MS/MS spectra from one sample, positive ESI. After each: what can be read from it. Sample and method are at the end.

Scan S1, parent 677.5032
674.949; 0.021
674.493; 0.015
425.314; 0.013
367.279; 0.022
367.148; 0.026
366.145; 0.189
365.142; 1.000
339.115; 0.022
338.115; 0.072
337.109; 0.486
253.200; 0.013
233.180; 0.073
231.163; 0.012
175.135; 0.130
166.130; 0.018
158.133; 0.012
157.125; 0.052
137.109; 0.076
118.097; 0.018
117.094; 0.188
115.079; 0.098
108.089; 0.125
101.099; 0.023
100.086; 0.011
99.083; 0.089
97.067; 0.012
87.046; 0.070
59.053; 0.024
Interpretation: Best ion formula, uncertain: C37H70N2NaO7+. A better scan would help confirm this. It comes off at 9.0 min.

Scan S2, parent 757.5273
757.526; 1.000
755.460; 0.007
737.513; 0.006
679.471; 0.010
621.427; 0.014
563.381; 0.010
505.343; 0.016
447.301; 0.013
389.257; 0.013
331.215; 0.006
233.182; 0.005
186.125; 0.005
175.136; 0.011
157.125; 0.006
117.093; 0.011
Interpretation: Best ion formula, uncertain: C42H75N2NaO6P+. This ion alone may not settle the call. It comes off at 9.4 min.
Annotated peaks: 117.093 C6H13O2+ | 186.125 C11H17NNa+ | 757.526 C42H75N2NaO6P+ (precursor)

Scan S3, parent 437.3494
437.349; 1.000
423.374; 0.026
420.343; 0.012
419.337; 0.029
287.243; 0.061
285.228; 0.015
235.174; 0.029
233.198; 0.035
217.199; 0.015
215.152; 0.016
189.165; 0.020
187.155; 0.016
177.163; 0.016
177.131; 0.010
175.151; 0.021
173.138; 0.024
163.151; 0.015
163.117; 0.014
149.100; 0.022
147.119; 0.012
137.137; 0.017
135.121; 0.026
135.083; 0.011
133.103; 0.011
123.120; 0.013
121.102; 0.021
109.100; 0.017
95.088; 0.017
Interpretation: Neutral losses: H2O to 419.337. Small ions: 121.102 C9H13+, 95.088 C7H11+. No formula scored well. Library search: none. It comes off at 8.9 min.

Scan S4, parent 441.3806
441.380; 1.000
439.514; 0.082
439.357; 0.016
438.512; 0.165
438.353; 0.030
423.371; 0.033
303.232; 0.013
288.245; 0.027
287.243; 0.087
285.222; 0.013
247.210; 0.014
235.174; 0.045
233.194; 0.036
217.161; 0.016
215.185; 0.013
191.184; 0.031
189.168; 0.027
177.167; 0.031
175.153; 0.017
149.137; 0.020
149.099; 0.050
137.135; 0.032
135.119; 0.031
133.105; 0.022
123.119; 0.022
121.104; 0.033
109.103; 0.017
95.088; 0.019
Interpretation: Neutral losses: H2O to 423.371. Small ions: 123.119 C9H15+, 109.103 C8H13+. No formula scored well. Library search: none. It comes off at 8.9 min.

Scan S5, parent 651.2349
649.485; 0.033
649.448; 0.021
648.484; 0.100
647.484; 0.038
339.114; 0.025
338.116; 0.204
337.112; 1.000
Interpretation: Ranked ion formulas (unconfirmed): C31H39O15+, score 0.10. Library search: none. It comes off at 8.3 min.

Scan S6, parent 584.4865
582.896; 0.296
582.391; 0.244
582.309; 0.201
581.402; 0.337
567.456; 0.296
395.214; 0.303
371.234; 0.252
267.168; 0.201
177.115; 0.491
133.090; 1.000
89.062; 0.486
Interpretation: Neutral losses: NH3 to 567.456. Small ions: 89.062 C4H9O2+. Possible markers: 89.062 (polyethylene glycol unit). No formula scored well. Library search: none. It comes off at 8.0 min.

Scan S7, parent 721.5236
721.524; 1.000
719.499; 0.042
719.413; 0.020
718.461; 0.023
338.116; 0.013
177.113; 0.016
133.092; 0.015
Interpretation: The ion is C40H74NaO9+. This ion alone may not settle the call. It comes off at 7.9 min.

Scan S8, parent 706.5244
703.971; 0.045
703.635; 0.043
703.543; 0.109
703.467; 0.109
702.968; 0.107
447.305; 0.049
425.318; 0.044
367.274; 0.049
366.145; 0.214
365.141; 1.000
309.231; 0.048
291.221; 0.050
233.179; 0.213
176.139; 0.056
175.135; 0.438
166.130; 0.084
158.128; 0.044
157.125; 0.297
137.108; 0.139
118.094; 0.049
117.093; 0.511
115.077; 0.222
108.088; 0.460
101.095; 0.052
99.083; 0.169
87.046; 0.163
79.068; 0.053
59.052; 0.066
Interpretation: Best ion formula, uncertain: C41H73NO6P+. This ion alone may not settle the call. It comes off at 9.2 min.

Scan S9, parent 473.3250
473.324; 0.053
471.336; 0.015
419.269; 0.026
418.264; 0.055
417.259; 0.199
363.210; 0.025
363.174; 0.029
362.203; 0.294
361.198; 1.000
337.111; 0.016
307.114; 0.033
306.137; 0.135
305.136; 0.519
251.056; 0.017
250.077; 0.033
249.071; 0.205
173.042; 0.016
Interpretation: Neutral losses: C4H8 to 417.259. No formula scored well. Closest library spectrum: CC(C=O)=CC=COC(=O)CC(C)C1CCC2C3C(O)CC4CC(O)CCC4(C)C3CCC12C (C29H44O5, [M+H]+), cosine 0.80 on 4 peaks; too weak to name it. It comes off at 9.3 min.

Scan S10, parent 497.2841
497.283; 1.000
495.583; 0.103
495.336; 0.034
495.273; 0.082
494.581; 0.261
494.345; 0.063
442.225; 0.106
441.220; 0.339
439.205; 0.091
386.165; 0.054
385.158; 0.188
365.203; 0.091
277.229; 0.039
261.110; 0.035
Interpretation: C28H43NaO4P+; most likely C28H43O4P as [M+Na]+. No structure assigned. This ion alone may not settle the call. It comes off at 8.1 min.
Annotated peaks: 385.158 C20H27NaO4P+ | 439.205 C24H33NaO4P+ | 441.220 C24H35NaO4P+ | 497.283 C28H43NaO4P+ (precursor)

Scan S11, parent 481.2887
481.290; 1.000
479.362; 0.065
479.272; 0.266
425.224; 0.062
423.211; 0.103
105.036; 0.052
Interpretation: Best ion formula, uncertain: C32H37N2O2+. It comes off at 8.2 min.

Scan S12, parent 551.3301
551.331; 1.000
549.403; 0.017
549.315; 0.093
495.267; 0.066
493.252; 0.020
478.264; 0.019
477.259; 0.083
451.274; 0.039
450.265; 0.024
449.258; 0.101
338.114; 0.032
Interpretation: Best ion formula, uncertain: C33H44FN2O4+. A better scan would help confirm this. It comes off at 8.4 min.
Annotated peaks: 477.259 C29H34FN2O3+ | 493.252 C29H34FN2O4+ | 495.267 C29H36FN2O4+ | 551.331 C33H44FN2O4+ (precursor)
Ranked candidates for C33H43FN2O4 [M+H]+: 0.27 Cc1nc2c(cc(C3CCC(C)(C)CC3)n2C)c(-c2cc(F)c3c(c2C)CCCO3)c1C(OC(C)(C)C)C(=O)O | 0.73 none of these

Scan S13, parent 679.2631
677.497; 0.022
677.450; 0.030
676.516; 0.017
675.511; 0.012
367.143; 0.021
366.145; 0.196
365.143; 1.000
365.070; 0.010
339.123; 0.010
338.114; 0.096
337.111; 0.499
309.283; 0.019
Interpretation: Ranked ion formulas (unconfirmed): C33H43O15+, score 0.32. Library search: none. It comes off at 8.6 min.

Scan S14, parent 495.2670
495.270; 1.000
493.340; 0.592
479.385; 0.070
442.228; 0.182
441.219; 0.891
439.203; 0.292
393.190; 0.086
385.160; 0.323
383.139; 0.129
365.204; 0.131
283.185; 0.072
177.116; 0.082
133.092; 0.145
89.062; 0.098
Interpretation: C30H40O4P+; most likely C30H39O4P as [M+H]+. No structure assigned. A better scan would help confirm this. It comes off at 8.1 min.
Annotated peaks: 383.139 C22H24O4P+ | 385.160 C22H26O4P+ | 439.203 C26H32O4P+ | 441.219 C26H34O4P+ | 495.270 C30H40O4P+ (precursor)
Ranked candidates for C30H39O4P [M+H]+: 0.33 tris(4-tert-butylphenyl) phosphate, CC(C)(C)c1ccc(OP(=O)(Oc2ccc(C(C)(C)C)cc2)Oc2ccc(C(C)(C)C)cc2)cc1 | 0.10 tris[4-(2-methylpropyl)phenyl] phosphate, CC(C)Cc1ccc(OP(=O)(Oc2ccc(CC(C)C)cc2)Oc2ccc(CC(C)C)cc2)cc1 | 0.57 none of these

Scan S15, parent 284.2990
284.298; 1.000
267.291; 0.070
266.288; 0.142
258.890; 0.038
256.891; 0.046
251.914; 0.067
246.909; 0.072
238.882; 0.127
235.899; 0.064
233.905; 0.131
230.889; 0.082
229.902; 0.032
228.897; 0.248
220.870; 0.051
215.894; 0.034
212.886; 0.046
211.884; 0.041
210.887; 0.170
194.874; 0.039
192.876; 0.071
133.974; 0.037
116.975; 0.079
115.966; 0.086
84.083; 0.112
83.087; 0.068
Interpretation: Likely inorganic or metal-containing ion. A better scan would help confirm this. It comes off at 9.3 min.

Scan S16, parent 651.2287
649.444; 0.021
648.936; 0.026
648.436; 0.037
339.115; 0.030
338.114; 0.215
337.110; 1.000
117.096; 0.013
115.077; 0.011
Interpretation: Ranked ion formulas (unconfirmed): C31H39O15+, score 0.30. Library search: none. It comes off at 8.9 min.

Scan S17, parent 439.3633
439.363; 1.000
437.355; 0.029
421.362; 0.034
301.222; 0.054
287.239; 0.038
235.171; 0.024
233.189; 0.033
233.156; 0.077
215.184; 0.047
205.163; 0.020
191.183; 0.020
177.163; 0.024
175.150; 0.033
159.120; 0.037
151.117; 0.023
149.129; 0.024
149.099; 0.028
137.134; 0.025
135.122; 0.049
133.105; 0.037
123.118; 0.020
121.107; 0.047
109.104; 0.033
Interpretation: The ion is C30H47O2+. A better scan would help confirm this. It comes off at 9.1 min.

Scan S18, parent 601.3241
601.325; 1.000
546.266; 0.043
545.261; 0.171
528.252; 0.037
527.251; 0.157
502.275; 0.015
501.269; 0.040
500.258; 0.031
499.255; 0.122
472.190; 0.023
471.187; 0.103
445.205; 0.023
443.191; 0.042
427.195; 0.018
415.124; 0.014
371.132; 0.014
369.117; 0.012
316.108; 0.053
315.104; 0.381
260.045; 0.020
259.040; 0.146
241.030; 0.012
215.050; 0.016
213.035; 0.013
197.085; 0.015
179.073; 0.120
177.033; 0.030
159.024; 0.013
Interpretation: Neutral losses: C4H8 to 545.261. Ranked ion formulas (unconfirmed): C30H49O12+, score 0.25. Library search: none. It comes off at 8.2 min.

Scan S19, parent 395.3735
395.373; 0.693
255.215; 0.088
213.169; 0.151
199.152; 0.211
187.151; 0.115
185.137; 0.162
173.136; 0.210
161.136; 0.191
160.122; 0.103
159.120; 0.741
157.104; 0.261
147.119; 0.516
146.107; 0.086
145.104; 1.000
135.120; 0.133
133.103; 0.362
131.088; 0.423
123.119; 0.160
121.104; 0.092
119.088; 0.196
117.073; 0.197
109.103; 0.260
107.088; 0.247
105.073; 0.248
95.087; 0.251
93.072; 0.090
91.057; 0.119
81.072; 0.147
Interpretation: Small ions: 123.119 C9H15+, 95.087 C7H11+. No formula scored well. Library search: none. It comes off at 9.2 min.

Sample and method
Species: Homo sapiens
Mass spectrometer: maXis
Preparation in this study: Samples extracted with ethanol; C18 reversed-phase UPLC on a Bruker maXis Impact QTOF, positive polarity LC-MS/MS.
Method: C18 RP-UPLC maXis Impact positive mode
Material: skin swab
Clinical group: healthy late preterm infant
Tags: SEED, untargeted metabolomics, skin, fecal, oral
